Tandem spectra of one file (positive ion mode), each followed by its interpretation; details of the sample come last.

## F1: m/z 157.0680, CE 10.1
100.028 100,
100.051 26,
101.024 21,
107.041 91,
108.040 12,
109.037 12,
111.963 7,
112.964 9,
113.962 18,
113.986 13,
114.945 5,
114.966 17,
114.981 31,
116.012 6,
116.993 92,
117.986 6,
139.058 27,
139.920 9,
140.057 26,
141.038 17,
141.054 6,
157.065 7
Neutral losses: H2O to 139.058. Observed at 60 s.

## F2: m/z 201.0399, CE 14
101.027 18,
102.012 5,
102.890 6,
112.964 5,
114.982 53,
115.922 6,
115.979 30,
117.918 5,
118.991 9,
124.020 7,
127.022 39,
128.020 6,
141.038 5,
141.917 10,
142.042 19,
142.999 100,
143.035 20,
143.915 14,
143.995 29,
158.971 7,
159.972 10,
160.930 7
Reads as metal adduct ion. (p = 0.61). Observed at 61 s.

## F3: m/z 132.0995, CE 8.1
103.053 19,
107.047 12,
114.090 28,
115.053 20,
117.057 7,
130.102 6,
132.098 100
Neutral losses: H2O to 114.090. The spectrum may be mixed. Observed at 77 s.

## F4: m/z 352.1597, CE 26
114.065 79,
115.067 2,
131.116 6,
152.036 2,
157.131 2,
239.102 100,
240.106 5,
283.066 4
By mass alone: 114.065 C4H8N3O+. Ranked ion formulas (unconfirmed): C15H22N5O5+ (72% of fragment height). Observed at 76 s.

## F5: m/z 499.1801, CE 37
157.132 5 = C8H17N2O+,
261.084 100,
262.085 10
Tentative composition C16H36N4NaO8S2+. (p = 0.89). Observed at 73 s.

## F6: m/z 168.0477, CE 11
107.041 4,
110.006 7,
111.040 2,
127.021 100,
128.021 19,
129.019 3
Likely magnesium adduct ion: MgC4H8N4O2+. (p = 0.51). Observed at 60 s.

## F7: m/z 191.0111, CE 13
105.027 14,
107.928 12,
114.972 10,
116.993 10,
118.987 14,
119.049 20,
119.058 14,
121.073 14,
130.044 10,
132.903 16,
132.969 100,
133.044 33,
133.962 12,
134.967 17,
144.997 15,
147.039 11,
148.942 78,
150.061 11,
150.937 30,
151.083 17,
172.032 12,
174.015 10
Reads as inorganic or metal-containing ion. A better scan would help confirm this. (p = 0.78). Observed at 56 s.

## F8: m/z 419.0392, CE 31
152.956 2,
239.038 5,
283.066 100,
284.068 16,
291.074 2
Ranked ion formulas (unconfirmed): C11H21N2O9P2S+ (100% of fragment height). Observed at 74 s.

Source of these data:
Organism: Homo sapiens
MS platform: Agilent 6550 QTOF
Sample metadata: clinical group: unexplained infertility; method: RPLC positive mode; material: follicular fluid; sample source: Follicular fluid; fertility status: UI
Project: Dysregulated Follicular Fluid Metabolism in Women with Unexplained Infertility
